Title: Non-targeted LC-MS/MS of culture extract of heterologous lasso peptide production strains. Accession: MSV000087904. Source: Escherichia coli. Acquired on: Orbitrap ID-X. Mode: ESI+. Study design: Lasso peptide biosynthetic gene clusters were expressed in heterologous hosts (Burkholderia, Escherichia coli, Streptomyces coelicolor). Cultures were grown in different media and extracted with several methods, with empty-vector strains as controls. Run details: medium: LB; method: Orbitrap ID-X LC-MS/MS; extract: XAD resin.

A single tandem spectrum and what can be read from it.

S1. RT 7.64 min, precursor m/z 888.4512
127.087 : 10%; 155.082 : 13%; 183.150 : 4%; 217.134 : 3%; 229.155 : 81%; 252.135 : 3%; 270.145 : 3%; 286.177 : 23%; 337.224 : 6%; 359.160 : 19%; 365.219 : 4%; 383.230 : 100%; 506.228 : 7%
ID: Small ions: 155.082 C7H11N2O2+, 127.087 C6H11N2O+. No formula scored well. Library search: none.
